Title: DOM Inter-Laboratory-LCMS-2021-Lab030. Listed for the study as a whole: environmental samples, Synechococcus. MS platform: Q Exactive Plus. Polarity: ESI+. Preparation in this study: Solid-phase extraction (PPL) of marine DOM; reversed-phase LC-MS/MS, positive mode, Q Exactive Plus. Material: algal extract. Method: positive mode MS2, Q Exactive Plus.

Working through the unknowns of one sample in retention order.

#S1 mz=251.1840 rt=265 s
57.0335 <7%> = C3H5O+
59.0491 <100%> = C3H7O+
117.0903 <22%> = C6H13O2+
175.1320 <2%>
ID: [M+H]+ of C12H26O5; best candidate, uncertain: Tetrapropylene glycol, CC(O)COC(C)COC(C)COC(C)CO. Class: Organooxygen compounds. Estimated probability 0.53.
Possible structures for C12H26O5 [M+H]+ (probability): Tetrapropylene glycol, CC(O)COC(C)COC(C)COC(C)CO, p=0.53; CC(O)COCC(C)OC(C)COCC(C)O, p=0.07; 1-[2-[2-(2-hydroxypropoxy)propoxy]propoxy]propan-2-ol, CC(O)COCC(C)OCC(C)OCC(C)O, p=0.06; 3-[3-[3-(3-hydroxypropoxy)propoxy]propoxy]propan-1-ol, OCCCOCCCOCCCOCCCO, p=0.04; none of these, p=0.30

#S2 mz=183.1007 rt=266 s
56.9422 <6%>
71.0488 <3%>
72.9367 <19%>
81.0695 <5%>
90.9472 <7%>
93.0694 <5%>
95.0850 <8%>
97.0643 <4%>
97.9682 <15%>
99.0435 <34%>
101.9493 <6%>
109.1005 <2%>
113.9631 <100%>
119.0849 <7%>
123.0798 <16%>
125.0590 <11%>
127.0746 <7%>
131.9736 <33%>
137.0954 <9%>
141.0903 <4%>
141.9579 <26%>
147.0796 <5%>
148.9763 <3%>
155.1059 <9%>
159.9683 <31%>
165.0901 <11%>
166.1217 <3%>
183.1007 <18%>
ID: Likely inorganic or metal-containing ion. Estimated probability 0.80.

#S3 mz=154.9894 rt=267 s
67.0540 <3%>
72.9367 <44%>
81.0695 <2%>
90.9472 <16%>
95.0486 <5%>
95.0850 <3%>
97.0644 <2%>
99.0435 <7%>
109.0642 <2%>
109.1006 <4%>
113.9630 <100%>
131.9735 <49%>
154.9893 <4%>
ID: Likely inorganic or metal-containing ion. Estimated probability 0.80.

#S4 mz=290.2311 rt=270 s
71.0486 <11%> = C4H7O+
72.9420 <13%>
86.0958 <12%>
99.0436 <7%> = C5H7O2+
101.0593 <12%> = C5H9O2+
109.1006 <35%> = C8H13+
111.0434 <6%> = C6H7O2+
123.0795 <10%> = C8H11O+
127.0746 <16%> = C7H11O2+
127.1109 <52%> = C8H15O+
138.0545 <6%>
146.1169 <6%>
147.1207 <6%>
149.1319 <7%> = C11H17+
151.1109 <12%> = C10H15O+
169.1216 <9%>
177.0901 <11%>
191.1419 <14%> = C13H19O+ (loss of C2H13NO3)
195.1007 <14%>
205.0854 <8%>
209.1525 <46%> = C13H21O2+ (loss of C2H11NO2)
223.0954 <23%>
227.1628 <100%> = C13H23O3+ (loss of C2H9NO)
237.1112 <11%>
241.1057 <6%>
255.1212 <25%>
272.1642 <10%>
273.1313 <12%>
ID: Tentative composition C15H32NO4+. Estimated probability 0.85.

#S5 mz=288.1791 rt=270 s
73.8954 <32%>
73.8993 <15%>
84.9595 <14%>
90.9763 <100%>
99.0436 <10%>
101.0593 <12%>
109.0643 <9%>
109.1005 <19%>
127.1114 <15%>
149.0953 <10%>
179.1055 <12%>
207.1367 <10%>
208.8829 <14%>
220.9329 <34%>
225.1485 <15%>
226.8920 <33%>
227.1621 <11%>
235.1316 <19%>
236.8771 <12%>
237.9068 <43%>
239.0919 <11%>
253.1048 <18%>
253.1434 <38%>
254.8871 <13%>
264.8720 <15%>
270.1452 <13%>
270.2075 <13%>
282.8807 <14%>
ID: Tentative composition C14H26NO5+. This scan alone may not settle the call.

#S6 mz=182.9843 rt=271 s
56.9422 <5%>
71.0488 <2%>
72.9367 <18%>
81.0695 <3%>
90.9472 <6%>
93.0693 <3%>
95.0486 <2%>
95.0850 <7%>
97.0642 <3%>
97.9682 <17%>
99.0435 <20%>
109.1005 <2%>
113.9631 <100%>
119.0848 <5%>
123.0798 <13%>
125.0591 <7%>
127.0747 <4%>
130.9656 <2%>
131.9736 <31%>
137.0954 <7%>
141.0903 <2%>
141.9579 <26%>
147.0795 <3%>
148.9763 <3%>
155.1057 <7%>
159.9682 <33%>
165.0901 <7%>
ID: Likely inorganic or metal-containing ion. Estimated probability 0.80.

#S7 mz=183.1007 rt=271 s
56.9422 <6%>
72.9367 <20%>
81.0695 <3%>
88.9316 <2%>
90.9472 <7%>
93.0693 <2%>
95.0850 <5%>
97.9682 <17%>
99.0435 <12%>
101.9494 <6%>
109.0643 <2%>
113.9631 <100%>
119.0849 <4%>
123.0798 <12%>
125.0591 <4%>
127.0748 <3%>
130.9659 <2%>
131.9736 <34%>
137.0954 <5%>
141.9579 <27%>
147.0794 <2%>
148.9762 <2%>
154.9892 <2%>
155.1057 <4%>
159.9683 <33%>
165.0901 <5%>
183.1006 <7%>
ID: Ion formula C10H15O3+; adduct and structure open. Possibly formed in the source. Much of the strong signal is not assigned to this ion.

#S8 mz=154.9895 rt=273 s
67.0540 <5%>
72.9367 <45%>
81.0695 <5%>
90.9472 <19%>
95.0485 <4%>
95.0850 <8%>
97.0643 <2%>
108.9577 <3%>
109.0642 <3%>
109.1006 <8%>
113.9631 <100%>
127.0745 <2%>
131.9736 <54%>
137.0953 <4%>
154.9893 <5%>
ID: Likely inorganic or metal-containing ion. Estimated probability 0.80.

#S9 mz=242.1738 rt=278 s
70.0648 <17%>
72.0804 <22%>
81.0695 <21%> = C6H9+
95.0851 <24%> = C7H11+
101.1069 <20%>
102.1104 <12%>
107.0848 <21%> = C8H11+
109.0643 <19%> = C7H9O+
121.1009 <21%> = C9H13+
123.0799 <22%> = C8H11O+
128.0699 <19%>
147.0797 <26%> = C10H11O+ (loss of C3H13NO2)
164.1052 <38%> = C10H14NO+ (loss of C3H10O2)
165.0898 <37%> = C10H13O2+ (loss of C3H11NO)
168.1374 <20%> = C10H18NO+ (loss of C3H6O2)
179.1057 <19%> = C11H15O2+ (loss of C2H9NO)
182.1164 <45%> = C10H16NO2+ (loss of C3H8O)
192.1006 <44%>
193.0855 <21%>
197.1287 <100%>
207.1007 <25%>
207.1363 <22%> = C13H19O2+ (loss of H2O + NH3)
210.1112 <94%>
224.1638 <20%> = C13H22NO2+ (loss of H2O)
224.1999 <29%>
225.1113 <26%>
236.9578 <29%>
242.1736 <39%> = precursor
ID: Tentative composition C13H24NO3+. This ion alone may not settle the call. Estimated probability 0.82.

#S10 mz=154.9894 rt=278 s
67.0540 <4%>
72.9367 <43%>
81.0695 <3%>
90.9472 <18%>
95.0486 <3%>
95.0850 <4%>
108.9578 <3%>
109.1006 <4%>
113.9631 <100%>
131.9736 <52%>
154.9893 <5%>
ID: Likely inorganic or metal-containing ion. Estimated probability 0.80.

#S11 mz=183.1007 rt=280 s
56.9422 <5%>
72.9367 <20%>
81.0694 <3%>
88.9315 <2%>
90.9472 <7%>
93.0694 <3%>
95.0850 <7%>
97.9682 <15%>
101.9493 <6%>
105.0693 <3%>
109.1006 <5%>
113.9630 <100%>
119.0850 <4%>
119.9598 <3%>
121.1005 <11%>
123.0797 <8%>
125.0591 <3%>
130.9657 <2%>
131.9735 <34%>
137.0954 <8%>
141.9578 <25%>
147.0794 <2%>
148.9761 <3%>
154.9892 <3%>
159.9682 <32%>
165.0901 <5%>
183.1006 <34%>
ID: Likely inorganic or metal-containing ion. Estimated probability 0.80.

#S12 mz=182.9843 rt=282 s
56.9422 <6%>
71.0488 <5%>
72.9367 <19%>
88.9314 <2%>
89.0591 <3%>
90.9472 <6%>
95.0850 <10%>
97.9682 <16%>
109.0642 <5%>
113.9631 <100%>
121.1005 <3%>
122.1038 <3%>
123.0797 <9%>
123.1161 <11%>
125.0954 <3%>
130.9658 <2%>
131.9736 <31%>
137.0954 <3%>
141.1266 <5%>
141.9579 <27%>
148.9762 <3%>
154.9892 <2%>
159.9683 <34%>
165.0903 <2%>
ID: Likely inorganic or metal-containing ion. Estimated probability 0.80.

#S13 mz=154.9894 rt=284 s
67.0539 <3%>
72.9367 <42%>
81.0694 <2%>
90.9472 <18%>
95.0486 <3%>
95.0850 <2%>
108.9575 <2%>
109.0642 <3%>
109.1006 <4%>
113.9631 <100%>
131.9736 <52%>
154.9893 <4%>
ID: Likely inorganic or metal-containing ion. Estimated probability 0.80.

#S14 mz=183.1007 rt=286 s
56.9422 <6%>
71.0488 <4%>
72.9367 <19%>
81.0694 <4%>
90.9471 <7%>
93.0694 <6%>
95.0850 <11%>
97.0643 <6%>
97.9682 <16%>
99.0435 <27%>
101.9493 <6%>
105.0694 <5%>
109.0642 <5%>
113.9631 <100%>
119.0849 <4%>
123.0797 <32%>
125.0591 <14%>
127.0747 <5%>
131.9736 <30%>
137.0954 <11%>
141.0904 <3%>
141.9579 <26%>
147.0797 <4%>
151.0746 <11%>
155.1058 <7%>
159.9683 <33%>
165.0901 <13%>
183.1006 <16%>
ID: Likely formula C10H14O3 ([M+H]+, ion C10H15O3+). Much of the strong signal is not assigned to this ion.

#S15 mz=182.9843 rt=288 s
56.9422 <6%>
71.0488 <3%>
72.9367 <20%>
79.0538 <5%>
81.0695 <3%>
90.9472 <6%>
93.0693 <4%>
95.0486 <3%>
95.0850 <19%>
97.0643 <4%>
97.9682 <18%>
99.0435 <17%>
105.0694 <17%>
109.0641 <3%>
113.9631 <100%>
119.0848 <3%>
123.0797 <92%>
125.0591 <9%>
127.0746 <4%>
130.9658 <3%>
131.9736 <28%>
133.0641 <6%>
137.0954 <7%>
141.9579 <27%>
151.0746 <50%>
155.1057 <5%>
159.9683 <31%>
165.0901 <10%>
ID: Likely iron adduct ion: FeC5H7N2O2+. This scan alone may not settle the call. Estimated probability 0.92.

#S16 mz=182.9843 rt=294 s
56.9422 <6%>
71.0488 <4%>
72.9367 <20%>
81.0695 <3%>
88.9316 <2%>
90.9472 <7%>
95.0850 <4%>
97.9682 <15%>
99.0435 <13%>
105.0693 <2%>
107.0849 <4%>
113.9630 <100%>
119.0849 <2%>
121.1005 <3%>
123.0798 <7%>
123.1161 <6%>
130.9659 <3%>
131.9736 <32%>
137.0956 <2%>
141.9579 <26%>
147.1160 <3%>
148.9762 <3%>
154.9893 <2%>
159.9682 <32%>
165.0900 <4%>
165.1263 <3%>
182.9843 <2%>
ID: Likely iron adduct ion: FeC5H7N2O2+. Estimated probability 0.93.

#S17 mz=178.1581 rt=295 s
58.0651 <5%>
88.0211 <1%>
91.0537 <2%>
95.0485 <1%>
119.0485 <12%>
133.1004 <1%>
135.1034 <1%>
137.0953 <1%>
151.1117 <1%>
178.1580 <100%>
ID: Tentative composition C12H20N+.

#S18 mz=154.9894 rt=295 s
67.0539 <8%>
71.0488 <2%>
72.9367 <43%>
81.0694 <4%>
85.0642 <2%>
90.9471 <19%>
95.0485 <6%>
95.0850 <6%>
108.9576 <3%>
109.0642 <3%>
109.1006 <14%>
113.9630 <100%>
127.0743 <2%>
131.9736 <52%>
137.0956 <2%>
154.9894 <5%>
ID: Likely inorganic or metal-containing ion. Estimated probability 0.80.

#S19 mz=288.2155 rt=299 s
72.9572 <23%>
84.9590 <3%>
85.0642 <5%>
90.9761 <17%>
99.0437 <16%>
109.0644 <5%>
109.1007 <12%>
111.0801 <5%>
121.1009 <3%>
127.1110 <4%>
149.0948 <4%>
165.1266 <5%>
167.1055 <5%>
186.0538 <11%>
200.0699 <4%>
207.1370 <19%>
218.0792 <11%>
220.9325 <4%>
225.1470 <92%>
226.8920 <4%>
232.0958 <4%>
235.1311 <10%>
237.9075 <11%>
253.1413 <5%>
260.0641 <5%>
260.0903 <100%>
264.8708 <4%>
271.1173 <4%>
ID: Likely formula C15H26O4 ([M+NH4]+, ion C15H30NO4+).
